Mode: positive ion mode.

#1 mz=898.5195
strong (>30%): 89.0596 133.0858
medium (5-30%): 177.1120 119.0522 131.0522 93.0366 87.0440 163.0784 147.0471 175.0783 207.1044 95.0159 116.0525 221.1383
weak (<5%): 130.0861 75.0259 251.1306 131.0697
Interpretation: Small ions: 89.0596 C4H9O2+, 87.0440 C4H7O2+. Commonly read as 89.0596 (polyethylene glycol unit), though other structures fit. Elutes at 5.5 min.

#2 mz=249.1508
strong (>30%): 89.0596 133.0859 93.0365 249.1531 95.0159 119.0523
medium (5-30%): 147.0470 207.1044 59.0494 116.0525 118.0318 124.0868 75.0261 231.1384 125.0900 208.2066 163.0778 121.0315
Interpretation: Mass differences fit C3H6 to 207.1044. Small ions: 89.0596 C4H9O2+, 59.0494 C3H7O+. Commonly read as 89.0596 (polyethylene glycol unit), though other structures fit. Elutes at 5.6 min.

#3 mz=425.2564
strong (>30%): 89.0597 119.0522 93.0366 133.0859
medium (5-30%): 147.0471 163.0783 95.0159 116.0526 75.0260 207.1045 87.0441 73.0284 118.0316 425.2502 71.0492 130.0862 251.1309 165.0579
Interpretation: Formula candidates: C20H41O7S+ 0.31. Small ions: 130.0862 C6H12NO2+, 89.0597 C4H9O2+, 87.0441 C4H7O2+, 73.0284 C3H5O2+, 71.0492 C4H7O+. Commonly read as 89.0597 (polyethylene glycol unit), though other structures fit. Elutes at 5.6 min.

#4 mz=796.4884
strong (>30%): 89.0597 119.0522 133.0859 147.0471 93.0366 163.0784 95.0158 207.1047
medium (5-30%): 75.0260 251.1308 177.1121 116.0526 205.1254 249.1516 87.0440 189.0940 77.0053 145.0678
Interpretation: Small ions: 89.0597 C4H9O2+, 87.0440 C4H7O2+. Commonly read as 89.0597 (polyethylene glycol unit), though other structures fit. Elutes at 5.7 min.

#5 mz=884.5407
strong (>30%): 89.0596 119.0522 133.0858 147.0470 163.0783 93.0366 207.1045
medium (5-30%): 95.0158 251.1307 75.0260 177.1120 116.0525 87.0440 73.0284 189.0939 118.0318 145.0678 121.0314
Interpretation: Small ions: 89.0596 C4H9O2+, 87.0440 C4H7O2+, 73.0284 C3H5O2+. Commonly read as 89.0596 (polyethylene glycol unit), though other structures fit. Elutes at 5.7 min.

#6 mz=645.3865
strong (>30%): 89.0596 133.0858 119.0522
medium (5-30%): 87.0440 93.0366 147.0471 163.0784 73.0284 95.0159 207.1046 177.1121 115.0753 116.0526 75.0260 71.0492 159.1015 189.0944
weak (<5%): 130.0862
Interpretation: Small ions: 159.1015 C8H15O3+, 115.0753 C6H11O2+, 89.0596 C4H9O2+, 87.0440 C4H7O2+, 73.0284 C3H5O2+, 71.0492 C4H7O+. Commonly read as 89.0596 (polyethylene glycol unit), though other structures fit. Elutes at 5.8 min.

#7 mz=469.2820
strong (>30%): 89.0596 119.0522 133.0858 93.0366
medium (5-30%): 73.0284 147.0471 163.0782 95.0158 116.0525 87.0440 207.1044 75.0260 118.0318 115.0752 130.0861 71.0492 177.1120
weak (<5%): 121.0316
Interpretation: Small ions: 130.0861 C6H12NO2+, 115.0752 C6H11O2+, 89.0596 C4H9O2+, 87.0440 C4H7O2+, 73.0284 C3H5O2+, 71.0492 C4H7O+. Commonly read as 89.0596 (polyethylene glycol unit), though other structures fit. Elutes at 6.0 min.

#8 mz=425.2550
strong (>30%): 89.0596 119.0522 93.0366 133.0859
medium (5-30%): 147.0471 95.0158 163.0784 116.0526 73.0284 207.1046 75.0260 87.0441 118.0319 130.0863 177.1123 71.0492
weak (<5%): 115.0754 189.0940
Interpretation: Small ions: 130.0863 C6H12NO2+, 89.0596 C4H9O2+, 87.0441 C4H7O2+, 73.0284 C3H5O2+, 71.0492 C4H7O+. Commonly read as 89.0596 (polyethylene glycol unit), though other structures fit. Elutes at 6.1 min.

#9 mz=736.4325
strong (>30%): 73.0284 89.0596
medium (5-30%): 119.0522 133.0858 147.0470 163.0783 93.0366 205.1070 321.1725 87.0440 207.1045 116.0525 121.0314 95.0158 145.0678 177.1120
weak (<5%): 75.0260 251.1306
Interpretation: Small ions: 89.0596 C4H9O2+, 87.0440 C4H7O2+, 73.0284 C3H5O2+. Commonly read as 89.0596 (polyethylene glycol unit), though other structures fit. Elutes at 6.1 min.

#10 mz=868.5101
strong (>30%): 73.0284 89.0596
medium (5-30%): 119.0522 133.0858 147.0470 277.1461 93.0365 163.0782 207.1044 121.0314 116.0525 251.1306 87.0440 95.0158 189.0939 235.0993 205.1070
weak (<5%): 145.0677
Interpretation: Small ions: 89.0596 C4H9O2+, 87.0440 C4H7O2+, 73.0284 C3H5O2+. Commonly read as 89.0596 (polyethylene glycol unit), though other structures fit. Elutes at 6.2 min.

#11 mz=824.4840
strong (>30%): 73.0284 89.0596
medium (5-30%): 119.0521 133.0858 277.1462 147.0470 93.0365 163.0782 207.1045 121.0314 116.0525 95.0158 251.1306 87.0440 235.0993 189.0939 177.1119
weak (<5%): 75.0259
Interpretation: Small ions: 89.0596 C4H9O2+, 87.0440 C4H7O2+, 73.0284 C3H5O2+. Commonly read as 89.0596 (polyethylene glycol unit), though other structures fit. Elutes at 6.2 min.

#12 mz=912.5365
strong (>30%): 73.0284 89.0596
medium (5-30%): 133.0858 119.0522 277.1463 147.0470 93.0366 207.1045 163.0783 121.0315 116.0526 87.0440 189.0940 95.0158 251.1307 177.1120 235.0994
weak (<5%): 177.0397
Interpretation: Small ions: 89.0596 C4H9O2+, 87.0440 C4H7O2+, 73.0284 C3H5O2+. Commonly read as 89.0596 (polyethylene glycol unit), though other structures fit. Elutes at 6.2 min.

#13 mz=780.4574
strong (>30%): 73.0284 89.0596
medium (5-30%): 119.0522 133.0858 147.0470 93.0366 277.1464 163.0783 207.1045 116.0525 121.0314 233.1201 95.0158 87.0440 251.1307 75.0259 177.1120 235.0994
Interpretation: Small ions: 89.0596 C4H9O2+, 87.0440 C4H7O2+, 73.0284 C3H5O2+. Commonly read as 89.0596 (polyethylene glycol unit), though other structures fit. Elutes at 6.2 min.

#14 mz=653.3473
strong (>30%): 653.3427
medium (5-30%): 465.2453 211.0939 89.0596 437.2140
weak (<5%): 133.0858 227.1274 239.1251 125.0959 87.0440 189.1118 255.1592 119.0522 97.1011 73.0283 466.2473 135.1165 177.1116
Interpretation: Small ions: 135.1165 C10H15+, 125.0959 C8H13O+, 97.1011 C7H13+, 89.0596 C4H9O2+, 87.0440 C4H7O2+, 73.0283 C3H5O2+. Commonly read as 89.0596 (polyethylene glycol unit), though other structures fit. Elutes at 6.2 min.

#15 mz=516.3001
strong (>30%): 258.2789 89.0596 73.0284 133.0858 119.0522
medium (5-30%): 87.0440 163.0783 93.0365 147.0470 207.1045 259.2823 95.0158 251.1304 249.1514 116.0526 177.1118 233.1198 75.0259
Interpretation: Formula candidates: C26H46NO7S+ 0.11. Small ions: 89.0596 C4H9O2+, 87.0440 C4H7O2+, 73.0284 C3H5O2+. Commonly read as 89.0596 (polyethylene glycol unit), though other structures fit. Elutes at 6.2 min.

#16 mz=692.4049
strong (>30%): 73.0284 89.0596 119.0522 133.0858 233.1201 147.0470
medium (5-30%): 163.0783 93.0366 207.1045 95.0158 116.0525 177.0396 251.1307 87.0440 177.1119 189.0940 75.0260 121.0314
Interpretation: Small ions: 89.0596 C4H9O2+, 87.0440 C4H7O2+, 73.0284 C3H5O2+. Commonly read as 89.0596 (polyethylene glycol unit), though other structures fit. Elutes at 6.2 min.

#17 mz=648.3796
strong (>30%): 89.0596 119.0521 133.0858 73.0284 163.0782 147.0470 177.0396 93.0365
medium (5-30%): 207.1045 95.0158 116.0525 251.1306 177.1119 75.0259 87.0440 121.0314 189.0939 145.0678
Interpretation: Small ions: 89.0596 C4H9O2+, 87.0440 C4H7O2+, 73.0284 C3H5O2+. Commonly read as 89.0596 (polyethylene glycol unit), though other structures fit. Elutes at 6.2 min.

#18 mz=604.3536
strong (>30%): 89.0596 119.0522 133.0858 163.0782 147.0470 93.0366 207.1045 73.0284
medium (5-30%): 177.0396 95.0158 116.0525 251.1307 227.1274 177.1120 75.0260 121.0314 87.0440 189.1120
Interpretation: Small ions: 89.0596 C4H9O2+, 87.0440 C4H7O2+, 73.0284 C3H5O2+. Commonly read as 89.0596 (polyethylene glycol unit), though other structures fit. Elutes at 6.3 min.

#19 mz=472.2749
strong (>30%): 89.0596 [C4H9O2+] 119.0522 133.0859 163.0783
medium (5-30%): 93.0366 147.0470 251.1307 [C17H17NO+•] 293.1773 95.0158 73.0284 [C3H5O2+] 116.0526 311.1884 177.1120 207.1047 [C15H13N+•] 87.0441 [C4H7O2+] 177.0398 [C6H9O6+] 75.0260 189.0943
Interpretation: Best ion formula, uncertain: C20H42NO11+. Elutes at 6.3 min.

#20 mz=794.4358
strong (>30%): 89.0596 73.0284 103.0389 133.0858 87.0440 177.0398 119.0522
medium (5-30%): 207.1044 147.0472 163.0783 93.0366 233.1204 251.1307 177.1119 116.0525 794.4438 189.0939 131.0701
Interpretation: Small ions: 131.0701 C6H11O3+, 103.0389 C4H7O3+, 89.0596 C4H9O2+, 87.0440 C4H7O2+, 73.0284 C3H5O2+. Commonly read as 89.0596 (polyethylene glycol unit), though other structures fit. Elutes at 6.3 min.

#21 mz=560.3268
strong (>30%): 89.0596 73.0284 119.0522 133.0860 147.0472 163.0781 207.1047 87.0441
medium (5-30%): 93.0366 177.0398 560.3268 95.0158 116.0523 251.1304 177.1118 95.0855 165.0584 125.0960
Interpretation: Small ions: 125.0960 C8H13O+, 95.0855 C7H11+, 89.0596 C4H9O2+, 87.0441 C4H7O2+, 73.0284 C3H5O2+. Commonly read as 89.0596 (polyethylene glycol unit), though other structures fit. Elutes at 6.3 min.

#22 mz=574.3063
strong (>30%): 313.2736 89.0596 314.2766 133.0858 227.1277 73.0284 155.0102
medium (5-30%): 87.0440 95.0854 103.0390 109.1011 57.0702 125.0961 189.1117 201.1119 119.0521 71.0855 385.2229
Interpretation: A weak lead: LPI 16:0, C25H49O12P, [M+H]+. The selected precursor is its M+1 isotope peak. Elutes at 6.3 min.

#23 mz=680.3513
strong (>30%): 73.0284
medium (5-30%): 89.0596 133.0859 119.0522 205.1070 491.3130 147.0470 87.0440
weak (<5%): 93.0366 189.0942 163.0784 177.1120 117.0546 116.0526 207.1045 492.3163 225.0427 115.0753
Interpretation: Small ions: 89.0596 C4H9O2+, 87.0440 C4H7O2+, 73.0284 C3H5O2+. Commonly read as 89.0596 (polyethylene glycol unit), though other structures fit. Elutes at 6.3 min.

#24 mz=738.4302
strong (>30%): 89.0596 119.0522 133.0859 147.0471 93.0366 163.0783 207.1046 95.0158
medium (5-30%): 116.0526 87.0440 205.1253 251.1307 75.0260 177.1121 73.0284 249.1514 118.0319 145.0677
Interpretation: Small ions: 89.0596 C4H9O2+, 87.0440 C4H7O2+, 73.0284 C3H5O2+. Commonly read as 89.0596 (polyethylene glycol unit), though other structures fit. Elutes at 6.5 min.

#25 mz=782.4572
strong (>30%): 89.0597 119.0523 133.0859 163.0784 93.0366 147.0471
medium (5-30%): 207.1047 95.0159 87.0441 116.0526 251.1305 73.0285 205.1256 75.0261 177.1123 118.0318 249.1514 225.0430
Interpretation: Small ions: 89.0597 C4H9O2+, 87.0441 C4H7O2+, 73.0285 C3H5O2+. Commonly read as 89.0597 (polyethylene glycol unit), though other structures fit. Elutes at 6.5 min.

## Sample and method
Source given for the study: built environment
Instrument: Q Exactive
Preparation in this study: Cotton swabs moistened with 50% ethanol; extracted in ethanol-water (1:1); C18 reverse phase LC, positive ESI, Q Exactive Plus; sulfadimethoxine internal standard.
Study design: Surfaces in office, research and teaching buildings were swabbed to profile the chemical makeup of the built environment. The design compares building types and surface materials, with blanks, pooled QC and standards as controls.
Surface location: WomensRestroom_DoorHandle
Material: metal surface swab
Setting: research building
Method: C18 positive ESI Q Exactive Plus
Extract: 50% ethanol
Title: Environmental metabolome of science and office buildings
Tags: built environment
